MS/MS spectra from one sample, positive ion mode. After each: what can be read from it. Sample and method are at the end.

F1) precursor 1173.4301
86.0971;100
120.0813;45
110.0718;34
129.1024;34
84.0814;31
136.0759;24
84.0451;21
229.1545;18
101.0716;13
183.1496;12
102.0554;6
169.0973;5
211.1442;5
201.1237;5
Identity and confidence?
By mass alone: 136.0759 C8H10NO+, 102.0554 C4H8NO2+, 101.0716 C4H9N2O+, 86.0971 C5H12N+, 84.0814 C5H10N+, 84.0451 C4H6NO+. Retention time: 9.8 min.

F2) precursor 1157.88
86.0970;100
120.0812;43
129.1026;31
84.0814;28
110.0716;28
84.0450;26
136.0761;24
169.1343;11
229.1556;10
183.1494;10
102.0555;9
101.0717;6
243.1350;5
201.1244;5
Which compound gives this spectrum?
By mass alone: 169.1343 C9H17N2O+, 136.0761 C8H10NO+, 110.0716 C5H8N3+, 102.0555 C4H8NO2+, 101.0717 C4H9N2O+, 86.0970 C5H12N+, 84.0814 C5H10N+, 84.0450 C4H6NO+. Retention time: 9.8 min.

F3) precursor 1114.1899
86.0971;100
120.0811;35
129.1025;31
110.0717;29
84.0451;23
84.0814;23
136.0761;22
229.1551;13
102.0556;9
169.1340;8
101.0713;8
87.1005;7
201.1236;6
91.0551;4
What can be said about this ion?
By mass alone: 169.1340 C9H17N2O+, 136.0761 C8H10NO+, 110.0717 C5H8N3+, 102.0556 C4H8NO2+, 101.0713 C4H9N2O+, 86.0971 C5H12N+, 84.0814 C5H10N+, 84.0451 C4H6NO+. Retention time: 9.8 min.

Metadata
Species: Nostoc punctiforme
Instrument: Q Exactive
Study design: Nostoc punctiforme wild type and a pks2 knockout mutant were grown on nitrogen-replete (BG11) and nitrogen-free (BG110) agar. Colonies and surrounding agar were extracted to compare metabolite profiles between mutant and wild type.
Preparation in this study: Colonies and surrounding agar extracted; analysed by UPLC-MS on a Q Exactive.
Strain: ATCC 29133 (PCC 73102)
Genotype: pks2 knockout
Title: Nostoc punctiforme ATCC 29133
